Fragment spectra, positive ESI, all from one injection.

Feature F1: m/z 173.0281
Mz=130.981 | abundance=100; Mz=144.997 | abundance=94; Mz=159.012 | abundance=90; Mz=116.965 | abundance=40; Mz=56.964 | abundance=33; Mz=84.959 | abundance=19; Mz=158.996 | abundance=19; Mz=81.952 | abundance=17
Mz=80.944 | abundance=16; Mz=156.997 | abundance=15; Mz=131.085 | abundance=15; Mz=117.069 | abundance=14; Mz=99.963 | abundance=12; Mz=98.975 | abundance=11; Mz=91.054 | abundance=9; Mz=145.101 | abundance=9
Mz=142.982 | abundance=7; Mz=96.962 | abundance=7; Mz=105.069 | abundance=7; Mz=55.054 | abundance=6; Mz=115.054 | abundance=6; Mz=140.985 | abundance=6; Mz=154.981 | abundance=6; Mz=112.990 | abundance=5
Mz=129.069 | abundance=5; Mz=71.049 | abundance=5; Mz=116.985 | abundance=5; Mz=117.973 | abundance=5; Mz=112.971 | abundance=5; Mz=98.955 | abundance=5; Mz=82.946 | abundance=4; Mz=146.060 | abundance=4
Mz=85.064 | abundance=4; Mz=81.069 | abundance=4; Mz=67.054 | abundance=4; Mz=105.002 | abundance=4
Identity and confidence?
Likely inorganic or metal-containing ion. This scan alone may not settle the call. Estimated probability 0.78. RT = 404 s

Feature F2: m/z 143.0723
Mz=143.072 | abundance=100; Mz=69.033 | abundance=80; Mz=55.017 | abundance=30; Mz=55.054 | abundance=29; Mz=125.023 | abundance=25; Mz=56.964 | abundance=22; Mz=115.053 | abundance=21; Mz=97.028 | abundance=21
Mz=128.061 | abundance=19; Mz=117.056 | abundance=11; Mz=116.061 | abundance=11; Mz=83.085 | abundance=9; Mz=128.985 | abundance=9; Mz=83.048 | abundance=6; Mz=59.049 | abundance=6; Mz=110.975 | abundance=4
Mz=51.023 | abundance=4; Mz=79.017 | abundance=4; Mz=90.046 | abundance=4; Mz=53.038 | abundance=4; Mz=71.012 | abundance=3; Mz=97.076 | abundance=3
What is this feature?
Neutral losses: HCN to 116.061. Small ions: 115.053 C9H7+. RT = 407 s

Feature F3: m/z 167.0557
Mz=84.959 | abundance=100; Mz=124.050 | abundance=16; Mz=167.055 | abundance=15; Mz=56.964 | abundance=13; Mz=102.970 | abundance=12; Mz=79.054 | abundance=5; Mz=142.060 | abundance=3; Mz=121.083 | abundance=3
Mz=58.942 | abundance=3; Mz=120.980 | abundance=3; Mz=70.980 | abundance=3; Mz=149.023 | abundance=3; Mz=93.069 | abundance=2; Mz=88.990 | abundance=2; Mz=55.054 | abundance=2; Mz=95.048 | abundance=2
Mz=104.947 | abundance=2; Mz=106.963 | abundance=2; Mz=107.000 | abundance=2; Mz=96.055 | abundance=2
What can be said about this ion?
Tentative composition C6H7N4O2+. This spectrum alone may not be enough to confirm it. Some main peaks are unassigned, so the spectrum may be mixed. RT = 406 s

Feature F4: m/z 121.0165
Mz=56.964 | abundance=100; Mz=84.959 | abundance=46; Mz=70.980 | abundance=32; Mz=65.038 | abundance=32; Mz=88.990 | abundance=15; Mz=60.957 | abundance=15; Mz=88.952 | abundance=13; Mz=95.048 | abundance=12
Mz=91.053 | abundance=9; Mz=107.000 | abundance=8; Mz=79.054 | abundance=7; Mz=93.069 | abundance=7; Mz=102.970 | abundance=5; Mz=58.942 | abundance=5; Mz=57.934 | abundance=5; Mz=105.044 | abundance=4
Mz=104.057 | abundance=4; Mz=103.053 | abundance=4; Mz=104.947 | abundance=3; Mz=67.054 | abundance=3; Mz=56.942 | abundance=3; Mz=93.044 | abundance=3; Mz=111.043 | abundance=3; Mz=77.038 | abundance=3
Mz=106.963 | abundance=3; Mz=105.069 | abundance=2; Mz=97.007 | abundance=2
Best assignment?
Likely calcium adduct ion: CaC2H9O3+. Estimated probability 0.84. RT = 408 s

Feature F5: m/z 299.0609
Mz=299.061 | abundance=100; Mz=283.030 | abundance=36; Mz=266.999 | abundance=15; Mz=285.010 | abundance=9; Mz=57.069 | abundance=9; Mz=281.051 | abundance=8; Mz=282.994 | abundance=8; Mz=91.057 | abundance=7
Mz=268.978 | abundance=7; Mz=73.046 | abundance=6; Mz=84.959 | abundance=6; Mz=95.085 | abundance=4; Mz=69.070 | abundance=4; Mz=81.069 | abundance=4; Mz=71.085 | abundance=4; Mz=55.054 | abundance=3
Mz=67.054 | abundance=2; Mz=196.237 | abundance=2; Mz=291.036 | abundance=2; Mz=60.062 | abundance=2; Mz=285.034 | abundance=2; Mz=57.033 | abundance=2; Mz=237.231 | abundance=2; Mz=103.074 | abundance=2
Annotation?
Small ions: 95.085 C7H11+, 81.069 C6H9+, 71.085 C5H11+, 69.070 C5H9+, 67.054 C5H7+, 57.069 C4H9+, 57.033 C3H5O+, 55.054 C4H7+. RT = 404 s

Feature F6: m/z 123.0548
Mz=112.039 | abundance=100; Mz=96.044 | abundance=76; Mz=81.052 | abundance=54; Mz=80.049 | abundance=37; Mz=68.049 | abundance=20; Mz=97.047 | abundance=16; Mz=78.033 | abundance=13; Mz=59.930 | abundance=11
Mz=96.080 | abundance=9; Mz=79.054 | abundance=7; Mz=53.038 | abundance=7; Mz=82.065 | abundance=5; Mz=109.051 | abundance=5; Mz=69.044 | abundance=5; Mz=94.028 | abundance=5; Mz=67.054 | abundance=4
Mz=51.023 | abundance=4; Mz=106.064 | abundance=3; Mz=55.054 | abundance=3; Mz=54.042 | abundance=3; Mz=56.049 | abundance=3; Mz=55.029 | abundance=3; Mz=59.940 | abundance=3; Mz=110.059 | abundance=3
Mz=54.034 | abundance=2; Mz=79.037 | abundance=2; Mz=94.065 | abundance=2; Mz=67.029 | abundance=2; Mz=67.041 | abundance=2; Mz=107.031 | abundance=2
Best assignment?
Likely formula C6H6N2O ([M+H]+, ion C6H7N2O+). Some main peaks are unassigned, so the spectrum may be mixed. RT = 406 s

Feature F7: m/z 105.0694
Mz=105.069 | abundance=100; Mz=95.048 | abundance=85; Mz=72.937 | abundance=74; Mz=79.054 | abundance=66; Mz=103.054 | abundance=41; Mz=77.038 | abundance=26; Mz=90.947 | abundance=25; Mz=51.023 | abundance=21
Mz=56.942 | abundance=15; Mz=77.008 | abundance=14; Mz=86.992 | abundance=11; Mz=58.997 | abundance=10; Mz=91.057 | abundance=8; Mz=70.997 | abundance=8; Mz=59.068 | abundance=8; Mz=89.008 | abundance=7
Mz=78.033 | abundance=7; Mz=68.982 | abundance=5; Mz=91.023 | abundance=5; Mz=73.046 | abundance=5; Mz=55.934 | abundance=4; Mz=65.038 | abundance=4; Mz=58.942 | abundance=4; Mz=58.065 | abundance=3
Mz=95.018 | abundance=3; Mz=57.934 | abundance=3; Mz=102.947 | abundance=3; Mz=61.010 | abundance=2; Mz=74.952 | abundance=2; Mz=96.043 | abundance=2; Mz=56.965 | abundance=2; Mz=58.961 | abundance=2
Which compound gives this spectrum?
Tentative composition C8H9+. RT = 404 s

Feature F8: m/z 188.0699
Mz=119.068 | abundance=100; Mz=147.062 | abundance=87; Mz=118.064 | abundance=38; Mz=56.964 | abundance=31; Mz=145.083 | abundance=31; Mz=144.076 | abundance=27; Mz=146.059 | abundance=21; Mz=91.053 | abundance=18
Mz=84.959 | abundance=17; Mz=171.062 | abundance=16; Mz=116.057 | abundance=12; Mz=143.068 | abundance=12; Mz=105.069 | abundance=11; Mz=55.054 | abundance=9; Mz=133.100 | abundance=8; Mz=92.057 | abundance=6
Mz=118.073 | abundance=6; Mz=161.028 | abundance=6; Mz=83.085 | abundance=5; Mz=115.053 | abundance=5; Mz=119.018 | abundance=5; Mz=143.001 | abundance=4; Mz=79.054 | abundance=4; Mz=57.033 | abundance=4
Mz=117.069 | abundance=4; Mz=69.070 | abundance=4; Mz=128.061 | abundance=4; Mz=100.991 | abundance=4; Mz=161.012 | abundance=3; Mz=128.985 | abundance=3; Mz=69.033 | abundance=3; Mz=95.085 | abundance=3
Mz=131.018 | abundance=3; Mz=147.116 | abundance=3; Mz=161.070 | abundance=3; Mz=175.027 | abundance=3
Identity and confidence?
Ion formula C11H10NO2+; adduct and structure open. Some main peaks are unassigned, so the spectrum may be mixed. RT = 409 s

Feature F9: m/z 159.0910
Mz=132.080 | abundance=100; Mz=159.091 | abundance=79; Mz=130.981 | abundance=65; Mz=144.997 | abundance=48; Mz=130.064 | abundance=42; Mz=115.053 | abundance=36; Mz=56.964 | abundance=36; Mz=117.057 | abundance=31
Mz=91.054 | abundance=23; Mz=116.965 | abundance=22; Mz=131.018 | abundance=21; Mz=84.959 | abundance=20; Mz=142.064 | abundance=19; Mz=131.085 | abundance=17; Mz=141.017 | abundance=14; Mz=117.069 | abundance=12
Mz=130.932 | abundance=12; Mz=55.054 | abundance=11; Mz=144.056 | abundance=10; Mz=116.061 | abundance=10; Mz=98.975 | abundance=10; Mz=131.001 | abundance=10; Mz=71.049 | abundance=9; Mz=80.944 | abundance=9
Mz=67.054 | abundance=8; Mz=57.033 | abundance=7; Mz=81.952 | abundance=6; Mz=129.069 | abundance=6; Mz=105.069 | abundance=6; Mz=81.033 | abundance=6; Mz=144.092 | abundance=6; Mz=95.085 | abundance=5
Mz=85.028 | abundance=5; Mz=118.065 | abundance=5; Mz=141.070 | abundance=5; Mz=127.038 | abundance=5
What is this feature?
Likely formula C10H10N2 ([M+H]+, ion C10H11N2+). This scan alone may not settle the call. Estimated probability 0.88. RT = 408 s.
Structure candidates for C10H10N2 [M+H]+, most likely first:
  1,2,3,4-tetrahydropyrrolo[2,3-b]indole, c1ccc2c3c([nH]c2c1)NCC3, p=35%
  3-(aziridin-2-yl)-1H-indole, c1ccc2c(C3CN3)c[nH]c2c1, p=9%
  2-(1H-indol-3-yl)ethanimine, N=CCc1c[nH]c2ccccc12, p=6%
  not listed, p=50%
Assigned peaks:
  55.054: C4H7+ (loss of C6H4N2)
  67.054: C5H7+ (loss of C5H4N2)
  91.054: C7H7+ (loss of C3H4N2)
  105.069: C8H9+ (loss of C2H2N2)
  115.053: C9H7+ (loss of CH4N2)
  117.057: C8H7N+•
  117.069: C9H9+ (loss of CH2N2)
  118.065: C8H8N+ (loss of C2H3N)
  130.064: C9H8N+ (loss of CH3N)
  132.080: C9H10N+ (loss of HCN)
  142.064: C10H8N+ (loss of NH3)
  159.091: C10H11N2+ precursor

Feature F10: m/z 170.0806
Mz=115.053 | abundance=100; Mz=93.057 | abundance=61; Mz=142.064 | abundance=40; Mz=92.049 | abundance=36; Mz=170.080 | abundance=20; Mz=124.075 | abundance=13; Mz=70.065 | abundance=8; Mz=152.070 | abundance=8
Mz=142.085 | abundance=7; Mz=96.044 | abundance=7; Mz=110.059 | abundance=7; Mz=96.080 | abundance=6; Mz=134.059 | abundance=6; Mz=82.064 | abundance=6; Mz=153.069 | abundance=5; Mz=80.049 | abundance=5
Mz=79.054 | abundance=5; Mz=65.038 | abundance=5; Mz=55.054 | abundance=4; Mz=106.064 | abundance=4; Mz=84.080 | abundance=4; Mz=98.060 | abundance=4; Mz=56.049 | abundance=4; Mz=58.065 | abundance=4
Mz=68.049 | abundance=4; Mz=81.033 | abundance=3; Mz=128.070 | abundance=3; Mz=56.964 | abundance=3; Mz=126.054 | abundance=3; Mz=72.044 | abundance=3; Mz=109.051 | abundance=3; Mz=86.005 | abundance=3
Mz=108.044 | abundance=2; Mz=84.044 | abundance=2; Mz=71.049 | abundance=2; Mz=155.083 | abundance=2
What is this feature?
Ion formula C8H12NO3+; adduct and structure open. RT = 406 s

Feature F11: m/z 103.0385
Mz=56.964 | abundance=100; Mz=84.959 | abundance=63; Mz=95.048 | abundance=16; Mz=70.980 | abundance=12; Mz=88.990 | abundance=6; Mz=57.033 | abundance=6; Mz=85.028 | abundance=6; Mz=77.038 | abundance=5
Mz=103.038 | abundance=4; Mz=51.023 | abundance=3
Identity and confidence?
Tentative composition C4H7O3+. This spectrum alone may not be enough to confirm it. Some main peaks are unassigned, so the spectrum may be mixed. RT = 405 s

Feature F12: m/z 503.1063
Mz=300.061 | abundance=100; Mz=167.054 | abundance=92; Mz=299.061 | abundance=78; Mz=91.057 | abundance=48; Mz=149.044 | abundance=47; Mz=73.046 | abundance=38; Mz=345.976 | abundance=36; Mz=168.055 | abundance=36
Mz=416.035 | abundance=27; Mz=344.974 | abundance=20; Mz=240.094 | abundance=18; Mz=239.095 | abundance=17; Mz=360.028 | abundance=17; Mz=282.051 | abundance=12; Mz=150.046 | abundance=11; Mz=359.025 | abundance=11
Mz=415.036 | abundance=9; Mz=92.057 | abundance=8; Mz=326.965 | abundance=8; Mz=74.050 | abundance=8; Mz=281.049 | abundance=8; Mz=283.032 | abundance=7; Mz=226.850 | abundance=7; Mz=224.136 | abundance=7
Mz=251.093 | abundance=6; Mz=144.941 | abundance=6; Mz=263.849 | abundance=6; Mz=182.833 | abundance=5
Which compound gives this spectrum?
Likely siloxane background ion. Estimated probability 0.95. RT = 404 s

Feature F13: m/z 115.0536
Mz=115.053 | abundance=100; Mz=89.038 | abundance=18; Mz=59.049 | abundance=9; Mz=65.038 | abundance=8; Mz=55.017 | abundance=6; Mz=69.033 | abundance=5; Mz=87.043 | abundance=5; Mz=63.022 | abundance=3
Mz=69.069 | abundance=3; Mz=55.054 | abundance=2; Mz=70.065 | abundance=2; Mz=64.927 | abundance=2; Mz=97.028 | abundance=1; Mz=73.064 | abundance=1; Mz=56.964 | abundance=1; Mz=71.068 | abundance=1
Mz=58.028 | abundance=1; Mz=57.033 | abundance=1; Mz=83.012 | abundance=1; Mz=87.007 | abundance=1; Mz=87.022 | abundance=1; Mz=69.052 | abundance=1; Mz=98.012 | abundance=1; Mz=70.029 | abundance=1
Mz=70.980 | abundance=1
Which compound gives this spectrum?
Small ions: 89.038 C7H5+, 63.022 C5H3+. RT = 407 s

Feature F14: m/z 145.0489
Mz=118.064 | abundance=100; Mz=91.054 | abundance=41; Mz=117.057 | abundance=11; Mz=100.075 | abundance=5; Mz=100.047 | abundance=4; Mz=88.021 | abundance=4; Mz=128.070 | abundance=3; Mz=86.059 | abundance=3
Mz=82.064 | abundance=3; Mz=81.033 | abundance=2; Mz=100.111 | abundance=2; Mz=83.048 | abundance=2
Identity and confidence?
Tentative composition C6H9O4+. This scan alone may not settle the call. Some main peaks are unassigned, so the spectrum may be mixed. RT = 408 s

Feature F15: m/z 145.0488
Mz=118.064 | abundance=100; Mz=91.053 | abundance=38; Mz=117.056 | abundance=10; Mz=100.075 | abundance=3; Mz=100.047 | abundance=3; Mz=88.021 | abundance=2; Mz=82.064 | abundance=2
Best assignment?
Tentative composition C6H9O4+. This scan alone may not settle the call. Some main peaks are unassigned, so the spectrum may be mixed. RT = 407 s

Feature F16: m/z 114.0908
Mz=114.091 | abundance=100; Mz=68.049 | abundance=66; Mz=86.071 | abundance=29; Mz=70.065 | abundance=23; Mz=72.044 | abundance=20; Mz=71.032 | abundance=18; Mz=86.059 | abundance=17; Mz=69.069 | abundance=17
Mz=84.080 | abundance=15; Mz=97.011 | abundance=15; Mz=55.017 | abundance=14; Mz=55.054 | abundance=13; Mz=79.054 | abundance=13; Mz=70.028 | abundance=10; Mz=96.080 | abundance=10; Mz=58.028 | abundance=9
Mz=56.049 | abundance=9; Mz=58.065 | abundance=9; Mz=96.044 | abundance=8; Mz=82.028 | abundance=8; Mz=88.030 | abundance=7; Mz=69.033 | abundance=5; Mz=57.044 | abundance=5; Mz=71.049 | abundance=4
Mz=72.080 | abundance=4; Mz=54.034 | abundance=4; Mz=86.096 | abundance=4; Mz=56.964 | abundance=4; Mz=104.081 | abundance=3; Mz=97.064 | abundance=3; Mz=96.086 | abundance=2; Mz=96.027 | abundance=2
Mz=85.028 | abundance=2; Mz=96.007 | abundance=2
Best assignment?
Likely formula C6H11NO ([M+H]+, ion C6H12NO+). Estimated probability 0.72. RT = 405 s.
Structure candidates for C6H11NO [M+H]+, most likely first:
  Caprolactam, OC1=NCCCCC1, p=33%
  2-imino-4-methylpentanal, CC(C)CC(=N)C=O, p=5%
  2-iminohexanal, CCCCC(=N)C=O, p=5%
  not listed, p=57%
Assigned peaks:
  54.034: C3H4N+ (loss of C3H8O)
  55.017: C3H3O+ (loss of C3H9N)
  55.054: C4H7+ (loss of C2H5NO)
  56.049: C3H6N+ (loss of C3H6O)
  58.028: C2H4NO+ (loss of C4H8)
  58.065: C3H8N+ (loss of C3H4O)
  68.049: C4H6N+ (loss of C2H6O)
  69.033: C4H5O+ (loss of C2H7N)
  69.069: C5H9+ (loss of CH3NO)
  70.028: C3H4NO+ (loss of C3H8)
  70.065: C4H8N+ (loss of C2H4O)
  71.049: C4H7O+ (loss of C2H5N)
  72.044: C3H6NO+ (loss of C3H6)
  72.080: C4H10N+ (loss of C2H2O)
  79.054: C6H7+ (loss of H2O + NH3)
  84.080: C5H10N+ (loss of CH2O)
  86.059: C4H8NO+ (loss of C2H4)
  86.096: C5H12N+ (loss of CO)
  96.080: C6H10N+ (loss of H2O)
  97.064: C6H9O+ (loss of NH3)
  114.091: C6H12NO+ precursor

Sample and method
Sample origin: Homo sapiens
Acquired on: Orbitrap Fusion Lumos
Preparation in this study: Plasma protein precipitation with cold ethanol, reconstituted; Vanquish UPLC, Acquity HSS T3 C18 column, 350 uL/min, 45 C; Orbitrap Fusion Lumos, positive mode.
Method: C18 HSS T3, positive mode
Group: suite 1 material C
Extract: cold ethanol protein precipitation
Material: plasma (NIST RM 8231 suite)
Title: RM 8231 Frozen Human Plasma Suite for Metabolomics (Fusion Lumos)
